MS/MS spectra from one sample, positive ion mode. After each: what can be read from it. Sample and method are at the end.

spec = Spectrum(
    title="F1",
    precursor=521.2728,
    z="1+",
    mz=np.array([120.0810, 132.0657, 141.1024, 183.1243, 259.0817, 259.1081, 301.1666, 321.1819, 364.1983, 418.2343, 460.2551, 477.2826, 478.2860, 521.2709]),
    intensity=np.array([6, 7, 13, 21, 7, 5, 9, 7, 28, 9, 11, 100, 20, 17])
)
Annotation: Ion formula probably C24H37N6O7+. RT 156 s.
Peak assignments: 120.0810 C8H10N+ | 132.0657 C5H10NO3+ | 141.1024 C7H13N2O+ | 183.1243 C8H15N4O+ | 259.0817 C11H15O7+ | 259.1081 C14H15N2O3+ | 301.1666 C16H21N4O2+ | 321.1819 C17H25N2O4+ | 364.1983 C17H26N5O4+ loss of C7H11NO3 | 418.2343 C22H32N3O5+ loss of C2H5N3O2 | 460.2551 C23H34N5O5+ loss of CH3NO2 | 477.2826 C23H37N6O5+ loss of CO2 | 521.2709 precursor

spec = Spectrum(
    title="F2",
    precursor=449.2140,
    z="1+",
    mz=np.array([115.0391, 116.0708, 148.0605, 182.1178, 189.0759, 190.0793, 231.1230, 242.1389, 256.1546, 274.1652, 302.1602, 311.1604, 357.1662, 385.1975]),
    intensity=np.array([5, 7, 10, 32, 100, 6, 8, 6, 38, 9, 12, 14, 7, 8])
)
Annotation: Ion formula probably C19H33N2O10+. A better scan would help confirm this. RT 157 s.
Peak assignments: 115.0391 C5H7O3+ | 116.0708 C5H10NO2+ | 148.0605 C5H10NO4+ | 182.1178 C10H16NO2+ | 189.0759 C8H13O5+ | 231.1230 C11H19O5+ | 242.1389 C12H20NO4+ | 256.1546 C13H22NO4+ loss of C6H11NO6 | 274.1652 C13H24NO5+ loss of C6H9NO5 | 302.1602 C14H24NO6+ loss of C5H9NO4 | 311.1604 C15H23N2O5+ loss of C4H10O5 | 357.1662 C16H25N2O7+ loss of C3H8O3 | 385.1975 C18H29N2O7+ loss of CH2O2 + H2O

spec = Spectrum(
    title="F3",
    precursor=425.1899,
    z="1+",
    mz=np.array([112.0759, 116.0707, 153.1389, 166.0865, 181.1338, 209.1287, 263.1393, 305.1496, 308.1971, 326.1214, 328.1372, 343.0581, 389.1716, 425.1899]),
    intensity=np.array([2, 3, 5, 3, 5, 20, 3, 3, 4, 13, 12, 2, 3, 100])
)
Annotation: Ion formula probably C20H29N2O8+. A better scan would help confirm this. RT 158 s.
Peak assignments: 112.0759 C6H10NO+ | 116.0707 C5H10NO2+ | 153.1389 C9H17N2+ | 166.0865 C9H12NO2+ | 181.1338 C10H17N2O+ | 209.1287 C11H17N2O2+ | 263.1393 C14H19N2O3+ loss of C6H10O5 | 305.1496 C16H21N2O4+ loss of C4H8O4 | 389.1716 C20H25N2O6+ loss of 2 H2O | 425.1899 precursor

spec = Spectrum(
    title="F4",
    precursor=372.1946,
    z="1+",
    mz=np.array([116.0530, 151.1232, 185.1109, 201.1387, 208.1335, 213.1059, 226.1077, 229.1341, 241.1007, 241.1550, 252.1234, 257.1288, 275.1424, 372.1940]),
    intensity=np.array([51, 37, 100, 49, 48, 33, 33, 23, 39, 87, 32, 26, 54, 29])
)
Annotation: Ion formula probably C17H30N3O4S+. A better scan would help confirm this. RT 161 s.
Peak assignments: 116.0530 C5H10NS+ | 151.1232 C9H15N2+ | 185.1109 C9H17N2S+ loss of C8H13NO4 | 201.1387 C13H17N2+ loss of C4H13NO4S | 208.1335 C12H18NO2+ loss of C5H12N2O2S | 213.1059 C10H17N2OS+ loss of C7H13NO3 | 226.1077 C11H16NO4+ loss of C6H14N2S | 229.1341 C14H17N2O+ loss of C3H13NO3S | 241.1007 C11H17N2O2S+ loss of C6H13NO2 | 241.1550 C12H21N2O3+ loss of C5H9NOS | 252.1234 C13H18NO4+ loss of C4H12N2S | 257.1288 C15H17N2O2+ loss of C2H13NO2S | 275.1424 C12H23N2O3S+ loss of C5H7NO | 372.1940 precursor

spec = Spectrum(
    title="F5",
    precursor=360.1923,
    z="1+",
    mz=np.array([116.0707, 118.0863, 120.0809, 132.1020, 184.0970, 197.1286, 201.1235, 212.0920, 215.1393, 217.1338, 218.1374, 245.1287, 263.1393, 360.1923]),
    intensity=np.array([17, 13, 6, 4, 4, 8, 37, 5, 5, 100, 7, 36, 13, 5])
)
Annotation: Tentatively Pro-Phe-Pro, O=C(NC(Cc1ccccc1)C(=O)N1CCCC1C(=O)O)C1CCCN1 or a related isomer (C19H25N3O4, [M+H]+). Likely class: Polypeptides. RT 162 s.
Peak assignments: 116.0707 C5H10NO2+ | 118.0863 C5H12NO2+ | 120.0809 C8H10N+ | 132.1020 C6H14NO2+ | 184.0970 C9H14NO3+ loss of C10H12N2O | 197.1286 C10H17N2O2+ loss of C9H9NO2 | 201.1235 C9H17N2O3+ loss of C10H9NO | 212.0920 C10H14NO4+ loss of C9H12N2 | 215.1393 C10H19N2O3+ loss of C9H7NO | 217.1338 C13H17N2O+ loss of C6H9NO3 | 245.1287 C14H17N2O2+ loss of C5H9NO2 | 263.1393 C14H19N2O3+ loss of C5H7NO | 360.1923 precursor
Possible structures for C19H25N3O4 [M+H]+ (probability): Pro-Phe-Pro, O=C(NC(Cc1ccccc1)C(=O)N1CCCC1C(=O)O)C1CCCN1 28% | Phe-Pro-Pro, NC(Cc1ccccc1)C(=O)N1CCCC1C(=O)N1CCCC1C(=O)O 22% | not listed 50%

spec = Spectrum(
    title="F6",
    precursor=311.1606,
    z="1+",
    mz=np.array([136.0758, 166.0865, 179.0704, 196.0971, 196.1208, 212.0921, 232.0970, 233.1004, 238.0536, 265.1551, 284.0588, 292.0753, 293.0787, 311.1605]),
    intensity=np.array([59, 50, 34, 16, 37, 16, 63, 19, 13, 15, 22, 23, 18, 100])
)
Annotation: Ion formula probably C15H23N2O5+. A better scan would help confirm this. RT 164 s.
Peak assignments: 136.0758 C8H10NO+ loss of C7H13NO4 | 166.0865 C9H12NO2+ loss of C6H11NO3 | 179.0704 C10H11O3+ loss of C5H12N2O2 | 196.0971 C10H14NO3+ loss of C5H9NO2 | 196.1208 C10H16N2O2+• | 212.0921 C10H14NO4+ loss of C5H9NO | 232.0970 C13H14NO3+ loss of C2H9NO2 | 265.1551 C14H21N2O3+ loss of CH2O2 | 311.1605 precursor

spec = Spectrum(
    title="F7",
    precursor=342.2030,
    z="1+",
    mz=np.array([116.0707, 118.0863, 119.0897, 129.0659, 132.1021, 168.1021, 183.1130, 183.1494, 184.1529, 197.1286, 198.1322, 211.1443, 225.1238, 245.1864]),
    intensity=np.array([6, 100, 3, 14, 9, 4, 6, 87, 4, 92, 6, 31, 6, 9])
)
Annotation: Ion formula probably C16H28N3O5+. Another ion of the same compound would help confirm this. RT 165 s.
Peak assignments: 116.0707 C5H10NO2+ | 118.0863 C5H12NO2+ | 129.0659 C5H9N2O2+ | 132.1021 C6H14NO2+ | 183.1130 C9H15N2O2+ loss of C7H13NO3 | 183.1494 C10H19N2O+ loss of C6H9NO4 | 197.1286 C10H17N2O2+ loss of C6H11NO3 | 211.1443 C11H19N2O2+ loss of C5H9NO3 | 225.1238 C11H17N2O3+ loss of C5H11NO2 | 245.1864 C12H25N2O3+ loss of C4H3NO2

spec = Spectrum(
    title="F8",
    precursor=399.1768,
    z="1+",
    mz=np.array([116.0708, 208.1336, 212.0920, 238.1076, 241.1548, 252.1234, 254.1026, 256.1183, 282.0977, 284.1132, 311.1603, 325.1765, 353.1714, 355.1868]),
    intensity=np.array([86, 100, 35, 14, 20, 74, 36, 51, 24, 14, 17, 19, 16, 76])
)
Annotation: Ion C18H27N2O8+, likely [M+H]+ of C18H26N2O8; structure open. RT 165 s.
Peak assignments: 116.0708 C5H10NO2+ | 208.1336 C12H18NO2+ loss of C6H9NO6 | 212.0920 C10H14NO4+ loss of C8H13NO4 | 238.1076 C12H16NO4+ loss of C6H11NO4 | 241.1548 C12H21N2O3+ loss of C6H6O5 | 252.1234 C13H18NO4+ loss of C5H9NO4 | 254.1026 C12H16NO5+ loss of C6H11NO3 | 256.1183 C12H18NO5+ loss of C6H9NO3 | 282.0977 C13H16NO6+ loss of C5H11NO2 | 284.1132 C13H18NO6+ loss of C5H9NO2 | 311.1603 C15H23N2O5+ loss of C3H4O3 | 325.1765 C16H25N2O5+ loss of C2H2O3 | 353.1714 C17H25N2O6+ loss of CH2O2 | 355.1868 C17H27N2O6+ loss of CO2

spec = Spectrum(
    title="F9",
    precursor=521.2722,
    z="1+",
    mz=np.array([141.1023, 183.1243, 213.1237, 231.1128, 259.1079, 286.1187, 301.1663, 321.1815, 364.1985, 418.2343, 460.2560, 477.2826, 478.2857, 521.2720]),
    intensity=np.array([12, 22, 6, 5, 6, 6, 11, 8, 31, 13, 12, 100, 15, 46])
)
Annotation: Ion formula probably C24H37N6O7+. RT 167 s.
Peak assignments: 141.1023 C7H13N2O+ | 183.1243 C8H15N4O+ | 213.1237 C10H17N2O3+ | 231.1128 C13H15N2O2+ | 259.1079 C14H15N2O3+ | 286.1187 C15H16N3O3+ | 301.1663 C16H21N4O2+ | 321.1815 C17H25N2O4+ | 364.1985 C17H26N5O4+ loss of C7H11NO3 | 418.2343 C22H32N3O5+ loss of C2H5N3O2 | 460.2560 C23H34N5O5+ loss of CH3NO2 | 477.2826 C23H37N6O5+ loss of CO2 | 521.2720 precursor

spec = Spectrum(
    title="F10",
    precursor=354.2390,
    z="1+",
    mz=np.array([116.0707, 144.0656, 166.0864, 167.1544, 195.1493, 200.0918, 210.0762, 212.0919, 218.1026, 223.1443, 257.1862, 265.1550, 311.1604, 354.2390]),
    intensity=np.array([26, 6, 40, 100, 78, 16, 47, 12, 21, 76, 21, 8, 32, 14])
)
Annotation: Ion C18H32N3O4+, likely [M+H]+ of C18H31N3O4; structure open. Likely class: Carboxylic acids and derivatives. RT 168 s.
Peak assignments: 116.0707 C5H10NO2+ | 144.0656 C6H10NO3+ | 166.0864 C9H12NO2+ loss of C9H20N2O2 | 167.1544 C10H19N2+ loss of C8H13NO4 | 195.1493 C11H19N2O+ loss of C7H13NO3 | 200.0918 C9H14NO4+ loss of C9H18N2 | 210.0762 C10H12NO4+ loss of C8H20N2 | 212.0919 C10H14NO4+ loss of C8H18N2 | 223.1443 C12H19N2O2+ loss of C6H13NO2 | 257.1862 C13H25N2O3+ loss of C5H7NO | 265.1550 C14H21N2O3+ loss of C4H11NO | 354.2390 precursor

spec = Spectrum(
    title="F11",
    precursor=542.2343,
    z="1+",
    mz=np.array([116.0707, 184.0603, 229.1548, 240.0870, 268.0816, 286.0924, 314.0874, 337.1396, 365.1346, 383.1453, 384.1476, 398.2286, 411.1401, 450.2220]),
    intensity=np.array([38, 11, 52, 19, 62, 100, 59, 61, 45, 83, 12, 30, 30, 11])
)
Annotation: Formula candidates: C24H36N3O11+, score 0.74. The first would be C24H35N3O11 as [M+H]+. Under C24H36N3O11+: main product ions: 411.1401 C18H23N2O9+, 398.2286 C19H32N3O6+, 383.1453 C17H23N2O8+, 365.1346 C17H21N2O7+, 337.1396 C16H21N2O6+, 314.0874 C13H16NO8+, 286.0924 C12H16NO7+, 268.0816 C12H14NO6+, 240.0870 C11H14NO5+, 229.1548 C11H21N2O3+, 184.0603 C8H10NO4+, 116.0707 C5H10NO2+. RT 169 s.

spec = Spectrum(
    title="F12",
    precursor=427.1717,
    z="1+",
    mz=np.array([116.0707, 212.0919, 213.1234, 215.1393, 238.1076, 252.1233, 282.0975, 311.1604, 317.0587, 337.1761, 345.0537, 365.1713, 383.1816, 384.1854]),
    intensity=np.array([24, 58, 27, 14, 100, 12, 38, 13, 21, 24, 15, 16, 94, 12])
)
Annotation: Ion formula probably C19H27N2O9+. Another ion of the same compound would help confirm this. RT 170 s.
Peak assignments: 116.0707 C5H10NO2+ | 212.0919 C10H14NO4+ | 213.1234 C10H17N2O3+ | 215.1393 C10H19N2O3+ | 238.1076 C12H16NO4+ loss of C7H11NO5 | 252.1233 C13H18NO4+ loss of C6H9NO5 | 282.0975 C13H16NO6+ loss of C6H11NO3 | 311.1604 C15H23N2O5+ loss of C4H4O4 | 337.1761 C17H25N2O5+ loss of C2H2O4 | 365.1713 C18H25N2O6+ loss of CH2O3 | 383.1816 C18H27N2O7+ loss of CO2

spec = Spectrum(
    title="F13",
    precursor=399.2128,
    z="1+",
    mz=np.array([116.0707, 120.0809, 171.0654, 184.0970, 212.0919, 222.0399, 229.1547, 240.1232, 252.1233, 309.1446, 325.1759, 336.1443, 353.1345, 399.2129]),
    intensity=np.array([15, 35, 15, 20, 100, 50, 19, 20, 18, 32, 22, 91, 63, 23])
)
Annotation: Ion formula probably C19H31N2O7+. RT 174 s.
Peak assignments: 116.0707 C5H10NO2+ | 120.0809 C8H10N+ | 171.0654 C8H11O4+ | 184.0970 C9H14NO3+ | 212.0919 C10H14NO4+ loss of C9H17NO3 | 229.1547 C11H21N2O3+ loss of C8H10O4 | 240.1232 C12H18NO4+ loss of C7H13NO3 | 252.1233 C13H18NO4+ loss of C6H13NO3 | 309.1446 C15H21N2O5+ loss of C4H10O2 | 325.1759 C16H25N2O5+ loss of C3H6O2 | 336.1443 C17H22NO6+ loss of C2H9NO | 399.2129 precursor

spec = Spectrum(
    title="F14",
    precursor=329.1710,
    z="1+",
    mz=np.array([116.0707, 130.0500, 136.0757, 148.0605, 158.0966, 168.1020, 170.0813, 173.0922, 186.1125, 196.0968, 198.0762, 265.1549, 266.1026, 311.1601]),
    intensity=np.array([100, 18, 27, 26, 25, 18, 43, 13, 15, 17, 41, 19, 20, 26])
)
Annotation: Ion C15H25N2O6+, likely [M+H]+ of C15H24N2O6; structure open. A better scan would help confirm this. RT 175 s.
Peak assignments: 116.0707 C5H10NO2+ | 130.0500 C5H8NO3+ loss of C10H17NO3 | 136.0757 C8H10NO+ loss of C7H15NO5 | 148.0605 C5H10NO4+ loss of C10H15NO2 | 158.0966 C11H12N+ loss of C4H13NO6 | 168.1020 C9H14NO2+ loss of C6H11NO4 | 170.0813 C8H12NO3+ loss of C7H13NO3 | 173.0922 C7H13N2O3+ loss of C8H12O3 | 186.1125 C9H16NO3+ loss of C6H9NO3 | 196.0968 C10H14NO3+ loss of C5H11NO3 | 198.0762 C9H12NO4+ loss of C6H13NO2 | 265.1549 C14H21N2O3+ loss of CH2O2 + H2O | 266.1026 C13H16NO5+ loss of C2H9NO | 311.1601 C15H23N2O5+ loss of H2O

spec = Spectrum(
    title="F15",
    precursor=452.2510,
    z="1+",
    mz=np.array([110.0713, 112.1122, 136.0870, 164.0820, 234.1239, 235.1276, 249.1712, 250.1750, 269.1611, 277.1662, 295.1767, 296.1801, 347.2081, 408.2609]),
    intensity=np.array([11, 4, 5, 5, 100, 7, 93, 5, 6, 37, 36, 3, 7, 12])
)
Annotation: Ion formula probably C21H34N5O6+. RT 175 s.
Peak assignments: 110.0713 C5H8N3+ | 112.1122 C7H14N+ | 136.0870 C7H10N3+ | 164.0820 C8H10N3O+ | 234.1239 C12H16N3O2+ | 249.1712 C13H21N4O+ | 269.1611 C12H21N4O3+ loss of C9H13NO3 | 277.1662 C14H21N4O2+ loss of C7H13NO4 | 295.1767 C14H23N4O3+ loss of C7H11NO3 | 347.2081 C18H27N4O3+ loss of C3H7NO3 | 408.2609 C20H34N5O4+ loss of CO2

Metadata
Sample origin: Pseudomonas sp. GM74
Acquired on: Q Exactive
Medium: R2A
Extract: methanol-water (1:1)
Method: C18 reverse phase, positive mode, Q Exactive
Material: culture supernatant
Strain: Pseudomonas sp. GM74
Dataset: Populus trees 153 microbial isolates
Tags: Populus tree, Plant-microbiome
